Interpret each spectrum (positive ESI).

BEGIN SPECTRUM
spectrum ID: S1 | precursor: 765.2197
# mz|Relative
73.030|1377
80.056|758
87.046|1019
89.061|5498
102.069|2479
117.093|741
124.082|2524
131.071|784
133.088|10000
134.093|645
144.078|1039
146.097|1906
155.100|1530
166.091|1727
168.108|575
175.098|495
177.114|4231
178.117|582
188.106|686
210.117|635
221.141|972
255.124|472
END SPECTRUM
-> Low-mass fragments fit 89.061 C4H9O2+, 87.046 C4H7O2+, 73.030 C3H5O2+. Commonly read as 89.061 (polyethylene glycol unit), though other structures fit. No confident formula. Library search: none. Retention time: 5.4 min.

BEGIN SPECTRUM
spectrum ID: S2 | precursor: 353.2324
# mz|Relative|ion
105.070|1055|C8H9+
109.103|1094|
121.102|1493|C9H13+
123.081|1705|
133.102|2263|C10H13+
139.005|978|
145.101|2236|C11H13+
147.117|2532|C11H15+
149.136|984|
159.118|1635|C12H15+
161.135|1198|
187.149|1411|C14H19+
199.150|1115|
213.167|1766|
233.153|974|C15H21O2+
245.154|1099|
247.169|1165|C16H23O2+
254.203|1110|
336.255|2111|
351.178|978|
351.210|1460|
353.232|10000|C20H33O5+ (precursor)
END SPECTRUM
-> Tentative composition C20H33O5+. A better scan would help confirm this. Estimated probability 0.82. Retention time: 5.2 min.

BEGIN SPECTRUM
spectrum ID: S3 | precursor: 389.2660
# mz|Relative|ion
107.085|1565|C8H11+
123.081|1663|
133.100|2749|C10H13+
145.099|2490|
159.117|3325|C12H15+
171.116|1685|C13H15+
173.132|2242|C13H17+
185.133|1962|C14H17+
209.131|1835|C16H17+
211.147|1797|C16H19+
225.164|2284|C17H21+
227.141|3572|C16H19O+
229.157|2954|C16H21O+
241.159|1572|C17H21O+
259.168|1873|C17H23O2+
317.226|1688|C24H29+ (loss of H8O4)
335.233|5801|
336.236|1655|
353.246|10000|C24H33O2+ (loss of 2 H2O)
354.248|2273|
371.255|7329|C24H35O3+ (loss of H2O)
389.265|1992|C24H37O4+ (precursor)
END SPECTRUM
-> Tentatively 7-Ketodeoxycholic acid, CC(CCC(=O)O)C1CCC2C3C(=O)CC4CC(O)CCC4(C)C3CC(O)C12C (C24H38O5, [M+H-H2O]+). Class: Steroids and steroid derivatives. Estimated probability 0.66. Retention time: 5.1 min.
Structure candidates, most likely first: 7-Ketodeoxycholic acid, CC(CCC(=O)O)C1CCC2C3C(=O)CC4CC(O)CCC4(C)C3CC(O)C12C as [M+H-H2O]+: 0.66; CC(CCC(=O)O)C1CCC2C3=CCC4CC(O)CCC4(C)C3=CC(O)C21C as [M+H]+: 0.04; other: 0.30

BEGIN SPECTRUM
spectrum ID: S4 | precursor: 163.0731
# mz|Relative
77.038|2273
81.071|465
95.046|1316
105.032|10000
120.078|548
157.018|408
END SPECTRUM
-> No confident formula. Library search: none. Retention time: 5.0 min.

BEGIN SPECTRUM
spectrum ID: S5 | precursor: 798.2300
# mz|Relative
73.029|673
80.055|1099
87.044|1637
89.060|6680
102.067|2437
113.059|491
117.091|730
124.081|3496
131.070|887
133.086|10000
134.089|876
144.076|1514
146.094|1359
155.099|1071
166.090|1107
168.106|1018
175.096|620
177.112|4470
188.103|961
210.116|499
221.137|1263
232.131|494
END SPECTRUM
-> Low-mass fragments fit 89.060 C4H9O2+, 87.044 C4H7O2+, 73.029 C3H5O2+. Commonly read as 89.060 (polyethylene glycol unit), though other structures fit. No confident formula. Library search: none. Retention time: 5.4 min.

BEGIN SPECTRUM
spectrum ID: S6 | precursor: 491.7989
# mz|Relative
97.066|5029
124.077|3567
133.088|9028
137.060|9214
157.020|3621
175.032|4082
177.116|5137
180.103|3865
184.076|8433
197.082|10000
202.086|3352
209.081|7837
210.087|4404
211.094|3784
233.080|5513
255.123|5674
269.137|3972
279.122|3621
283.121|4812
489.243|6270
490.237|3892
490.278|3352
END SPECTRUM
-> Low-mass fragments fit 124.077 C7H10NO+. No confident formula. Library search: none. Retention time: 4.4 min.

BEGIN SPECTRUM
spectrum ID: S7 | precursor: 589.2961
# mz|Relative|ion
299.137|2881|
300.141|468|
301.153|461|
333.181|457|
346.191|1195|C22H24N3O+
348.205|1818|C22H26N3O+
349.206|583|
392.195|1425|C23H26N3O3+
405.203|678|
406.210|1630|
407.215|430|
421.233|1868|C22H33N2O6+
422.235|561|
447.211|754|C30H27N2O2+
464.215|10000|C26H30N3O5+
465.221|7788|C30H29N2O3+
466.229|8369|C26H32N3O5+
467.232|1605|
589.298|2644|C33H41N4O6+ (precursor)
END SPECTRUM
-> C33H41N4O6+; most likely C33H40N4O6 as [M+H]+. No structure assigned. Class: Tetrapyrroles and derivatives. Estimated probability 0.87. Retention time: 5.1 min.
Structure candidates for C33H40N4O6 [M+H]+, most likely first: CC=C1C(=CC2=NC(=Cc3[nH]c(CC4NC(=O)C(CC)=C4C)c(C)c3CCC(=O)O)C(CCC(=O)O)=C2C)NC(=O)C1C (in silico): 0.13; other: 0.87

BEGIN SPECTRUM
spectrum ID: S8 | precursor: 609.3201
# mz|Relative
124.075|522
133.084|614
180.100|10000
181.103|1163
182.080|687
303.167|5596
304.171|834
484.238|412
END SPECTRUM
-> Tentative composition C33H43N4O7+. The selected precursor is its M+2 isotope peak. Estimated probability 0.52. Retention time: 5.0 min.

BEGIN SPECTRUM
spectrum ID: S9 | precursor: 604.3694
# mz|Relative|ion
73.030|1203|C3H5O2+
80.056|2615|
87.046|1247|C4H7O2+
89.061|4639|C4H9O2+
102.069|2311|
123.043|2009|
124.081|2842|
133.088|9341|C6H13O3+
139.077|1351|
144.080|2140|C10H10N+
166.090|2114|
177.114|4585|
180.104|10000|
181.085|1133|
197.080|1146|
209.078|2031|
287.143|2571|C21H19O+
295.153|1133|C16H23O5+
299.143|1382|C22H19O+
301.159|1740|C22H21O+
303.174|4146|C22H23O+
305.156|2725|
END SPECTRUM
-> Tentative composition C30H54NO11+. Estimated probability 0.53. Retention time: 5.2 min.

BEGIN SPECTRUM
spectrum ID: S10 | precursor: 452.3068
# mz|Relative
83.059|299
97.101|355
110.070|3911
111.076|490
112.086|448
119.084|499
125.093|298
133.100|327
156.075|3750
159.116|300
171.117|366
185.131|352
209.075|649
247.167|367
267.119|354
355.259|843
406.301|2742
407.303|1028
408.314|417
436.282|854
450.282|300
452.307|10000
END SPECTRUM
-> Tentative composition C24H42N3O5+. A better scan would help confirm this. Retention time: 4.9 min.

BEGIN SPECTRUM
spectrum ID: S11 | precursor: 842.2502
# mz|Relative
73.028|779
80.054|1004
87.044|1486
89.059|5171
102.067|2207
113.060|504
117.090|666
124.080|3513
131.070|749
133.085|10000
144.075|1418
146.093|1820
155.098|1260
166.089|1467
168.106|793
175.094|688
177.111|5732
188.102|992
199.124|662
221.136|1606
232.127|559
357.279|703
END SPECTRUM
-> Low-mass fragments fit 144.075 C5H10N3O2+, 89.059 C4H9O2+, 87.044 C4H7O2+, 73.028 C3H5O2+. Commonly read as 89.059 (polyethylene glycol unit), though other structures fit. No confident formula. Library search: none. Retention time: 5.4 min.

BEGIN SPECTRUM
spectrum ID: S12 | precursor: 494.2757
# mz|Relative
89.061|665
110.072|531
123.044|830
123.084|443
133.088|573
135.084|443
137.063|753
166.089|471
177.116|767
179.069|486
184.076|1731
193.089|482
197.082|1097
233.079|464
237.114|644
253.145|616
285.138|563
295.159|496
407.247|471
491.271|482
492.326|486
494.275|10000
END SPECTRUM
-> Low-mass fragments fit 89.061 C4H9O2+. Commonly read as 89.061 (polyethylene glycol unit), though other structures fit. No confident formula. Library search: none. Retention time: 4.4 min.

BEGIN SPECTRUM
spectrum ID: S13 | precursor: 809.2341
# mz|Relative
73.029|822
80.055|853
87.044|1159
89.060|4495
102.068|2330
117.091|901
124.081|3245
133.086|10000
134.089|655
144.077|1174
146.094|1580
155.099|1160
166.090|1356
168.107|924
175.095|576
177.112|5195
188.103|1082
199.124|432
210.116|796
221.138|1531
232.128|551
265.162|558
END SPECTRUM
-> Low-mass fragments fit 89.060 C4H9O2+, 87.044 C4H7O2+, 73.029 C3H5O2+. Commonly read as 89.060 (polyethylene glycol unit), though other structures fit. No confident formula. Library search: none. Retention time: 5.4 min.

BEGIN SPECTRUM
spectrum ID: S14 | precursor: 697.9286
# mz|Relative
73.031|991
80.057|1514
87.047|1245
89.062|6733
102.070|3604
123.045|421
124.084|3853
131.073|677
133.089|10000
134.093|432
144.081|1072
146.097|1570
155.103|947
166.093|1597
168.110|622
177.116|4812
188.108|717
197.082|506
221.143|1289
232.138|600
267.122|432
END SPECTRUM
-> Low-mass fragments fit 146.097 C10H12N+, 144.081 C10H10N+. No confident formula. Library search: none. Retention time: 5.3 min.

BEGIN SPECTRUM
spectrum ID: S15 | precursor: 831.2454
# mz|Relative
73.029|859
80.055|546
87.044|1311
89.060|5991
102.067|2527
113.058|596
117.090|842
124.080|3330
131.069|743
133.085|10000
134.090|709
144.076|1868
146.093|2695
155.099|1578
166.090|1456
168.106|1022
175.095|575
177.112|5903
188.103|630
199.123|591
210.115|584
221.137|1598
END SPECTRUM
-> Low-mass fragments fit 89.060 C4H9O2+, 87.044 C4H7O2+, 73.029 C3H5O2+. Commonly read as 89.060 (polyethylene glycol unit), though other structures fit. No confident formula. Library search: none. Retention time: 5.4 min.

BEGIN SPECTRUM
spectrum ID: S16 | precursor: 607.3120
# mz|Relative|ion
180.102|10000|C10H14NO2+
181.106|1458|
301.157|947|
303.171|5029|C17H23N2O3+
304.174|919|
317.149|510|
END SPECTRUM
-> C33H43N4O7+; most likely C33H42N4O7 as [M+H]+. No structure assigned. Class: Tetrapyrroles and derivatives. Estimated probability 0.87. Retention time: 4.9 min.

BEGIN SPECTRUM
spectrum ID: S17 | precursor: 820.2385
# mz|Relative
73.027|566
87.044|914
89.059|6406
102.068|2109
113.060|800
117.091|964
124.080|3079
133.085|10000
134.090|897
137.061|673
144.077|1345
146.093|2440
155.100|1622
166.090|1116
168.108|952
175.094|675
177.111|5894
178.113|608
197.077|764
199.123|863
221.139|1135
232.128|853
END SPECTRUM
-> Low-mass fragments fit 89.059 C4H9O2+, 87.044 C4H7O2+, 73.027 C3H5O2+. Commonly read as 89.059 (polyethylene glycol unit), though other structures fit. No confident formula. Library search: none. Retention time: 5.4 min.

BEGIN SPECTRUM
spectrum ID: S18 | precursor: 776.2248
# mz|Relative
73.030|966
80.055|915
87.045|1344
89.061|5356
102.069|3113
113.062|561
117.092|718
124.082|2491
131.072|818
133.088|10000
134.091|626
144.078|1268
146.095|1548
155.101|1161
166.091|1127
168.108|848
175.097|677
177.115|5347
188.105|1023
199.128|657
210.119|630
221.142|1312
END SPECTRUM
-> Low-mass fragments fit 89.061 C4H9O2+, 87.045 C4H7O2+, 73.030 C3H5O2+. Commonly read as 89.061 (polyethylene glycol unit), though other structures fit. No confident formula. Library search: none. Retention time: 5.4 min.

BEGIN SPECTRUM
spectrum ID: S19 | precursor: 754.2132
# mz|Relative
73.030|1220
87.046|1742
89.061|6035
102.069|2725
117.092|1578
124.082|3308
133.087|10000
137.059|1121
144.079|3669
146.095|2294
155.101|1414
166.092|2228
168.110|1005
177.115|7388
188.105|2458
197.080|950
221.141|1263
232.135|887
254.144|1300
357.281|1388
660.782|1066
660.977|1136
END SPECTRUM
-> Low-mass fragments fit 89.061 C4H9O2+, 87.046 C4H7O2+, 73.030 C3H5O2+. Commonly read as 89.061 (polyethylene glycol unit), though other structures fit. No confident formula. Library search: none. Retention time: 5.4 min.

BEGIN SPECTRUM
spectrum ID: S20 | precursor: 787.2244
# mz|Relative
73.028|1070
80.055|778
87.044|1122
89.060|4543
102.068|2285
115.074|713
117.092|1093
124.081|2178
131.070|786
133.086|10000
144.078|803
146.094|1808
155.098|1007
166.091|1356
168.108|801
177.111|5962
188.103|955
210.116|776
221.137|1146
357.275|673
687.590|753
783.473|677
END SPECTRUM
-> Low-mass fragments fit 89.060 C4H9O2+, 87.044 C4H7O2+, 73.028 C3H5O2+. Commonly read as 89.060 (polyethylene glycol unit), though other structures fit. No confident formula. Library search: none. Retention time: 5.4 min.

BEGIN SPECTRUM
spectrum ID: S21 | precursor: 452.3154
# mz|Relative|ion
97.066|563|C6H9O+
110.072|4287|C5H8N3+
111.077|537|
112.092|550|
122.027|815|
123.045|560|
124.091|440|
156.078|4111|
203.106|586|C13H15O2+
209.079|760|
215.110|757|
235.096|709|C13H15O4+
237.109|715|
265.110|586|C14H17O5+
267.124|786|C14H19O5+
267.179|527|
285.187|2161|
317.156|495|
406.312|1792|
408.327|809|
450.293|1165|
452.314|10000|C24H42N3O5+ (precursor)
END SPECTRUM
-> C24H42N3O5+; most likely C24H41N3O5 as [M+H]+. No structure assigned. Class: Carboxylic acids and derivatives. A better scan would help confirm this. Estimated probability 0.89. Retention time: 4.8 min.
Structure candidates for C24H41N3O5 [M+H]+, most likely first: O=C(O)CCCCCCCCCCCCCCCCC(=O)NC(Cc1cnc[nH]1)C(=O)O (in silico): 0.11; O=C(CCCCCCCC1OC1CCCCCCCCO)NC(Cc1cnc[nH]1)C(=O)O (in silico): 0.04; other: 0.85

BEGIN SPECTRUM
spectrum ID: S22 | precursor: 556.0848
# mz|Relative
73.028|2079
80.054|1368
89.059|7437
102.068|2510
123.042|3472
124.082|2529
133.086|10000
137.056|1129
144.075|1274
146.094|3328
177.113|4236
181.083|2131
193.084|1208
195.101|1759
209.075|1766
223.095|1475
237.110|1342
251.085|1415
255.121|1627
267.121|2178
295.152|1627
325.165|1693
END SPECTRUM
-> Low-mass fragments fit 89.059 C4H9O2+, 73.028 C3H5O2+. Commonly read as 89.059 (polyethylene glycol unit), though other structures fit. No confident formula. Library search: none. Retention time: 5.1 min.

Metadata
Sample origin: Homo sapiens
Acquired on: maXis
Run details: material: feces (swab extract); method: C18 RP-UHPLC, positive ESI, Bruker maXis Impact HD; extract: 90% ethanol, resuspended in 50% methanol
Title: feeding study
Keywords: human, fecal, swab wash test
Repository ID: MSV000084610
